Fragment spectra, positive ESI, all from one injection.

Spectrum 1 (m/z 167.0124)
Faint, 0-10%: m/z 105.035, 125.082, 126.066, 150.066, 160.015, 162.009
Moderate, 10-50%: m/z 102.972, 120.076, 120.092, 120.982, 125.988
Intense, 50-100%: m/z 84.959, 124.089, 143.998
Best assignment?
Reads as calcium adduct ion (CaC5H7N2O2+). Estimated probability 0.89. Retention 747 s.

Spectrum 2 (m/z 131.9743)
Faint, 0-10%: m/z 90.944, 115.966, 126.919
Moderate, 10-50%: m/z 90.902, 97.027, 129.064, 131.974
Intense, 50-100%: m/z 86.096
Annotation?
Reads as iron adduct ion (FeC2H6NO2+). A better scan would help confirm this. Estimated probability 0.93. Retention 737 s.

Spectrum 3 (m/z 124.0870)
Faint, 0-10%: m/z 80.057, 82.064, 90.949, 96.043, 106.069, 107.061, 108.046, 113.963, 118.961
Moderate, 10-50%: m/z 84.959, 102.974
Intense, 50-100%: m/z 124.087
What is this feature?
Ion formula C6H10N3+; adduct and structure open. A better scan would help confirm this. Retention 760 s.

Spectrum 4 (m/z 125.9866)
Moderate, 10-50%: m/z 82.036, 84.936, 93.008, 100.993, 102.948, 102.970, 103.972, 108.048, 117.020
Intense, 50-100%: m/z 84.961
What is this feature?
Reads as calcium adduct ion (CaC3H4NO2+). A better scan would help confirm this. Estimated probability 0.82. Retention 776 s.

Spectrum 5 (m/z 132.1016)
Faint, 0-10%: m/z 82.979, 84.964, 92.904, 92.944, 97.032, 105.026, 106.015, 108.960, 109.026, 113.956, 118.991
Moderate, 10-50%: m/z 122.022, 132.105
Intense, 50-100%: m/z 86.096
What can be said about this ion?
Likely formula C6H13NO2 ([M+H]+, ion C6H14NO2+). Estimated probability 0.87. Retention 770 s.
Chance of each structure for C6H13NO2 [M+H]+: Isoleucine, CCC(C)C(N)C(=O)O 0.05; Leucine, CC(C)CC(N)C(=O)O 0.05; something else 0.90
Peak assignments: m/z 86.096 C5H12N+ loss of CH2O2

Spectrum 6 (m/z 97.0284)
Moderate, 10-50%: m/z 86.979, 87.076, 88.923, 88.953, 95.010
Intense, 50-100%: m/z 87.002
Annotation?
Tentative composition C5H5O2+. A better scan would help confirm this. Retention 738 s.

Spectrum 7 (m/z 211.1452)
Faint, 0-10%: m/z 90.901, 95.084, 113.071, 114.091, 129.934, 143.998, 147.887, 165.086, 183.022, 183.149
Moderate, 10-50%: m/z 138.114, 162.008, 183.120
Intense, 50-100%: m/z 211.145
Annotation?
Ion formula C11H19N2O2+; adduct and structure open. A better scan would help confirm this. Retention 768 s.

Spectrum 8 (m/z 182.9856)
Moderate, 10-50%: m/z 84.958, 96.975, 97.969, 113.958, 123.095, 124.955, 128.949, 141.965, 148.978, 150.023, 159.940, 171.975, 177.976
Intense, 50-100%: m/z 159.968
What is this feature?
Likely inorganic or metal-containing ion. A better scan would help confirm this. Estimated probability 0.78. Retention 745 s.

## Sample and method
Organism or sample type: Escherichia coli
MS platform: maXis 4G
Preparation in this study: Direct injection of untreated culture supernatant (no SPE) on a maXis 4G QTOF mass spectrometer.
Setting: American Gut bloom isolates
Extract: untreated, no SPE
Method: direct injection, maXis 4G
Material: culture supernatant
Data set: AMG Bloom Attack untreated supernatant
Tags: bloom, bacteria, cultures
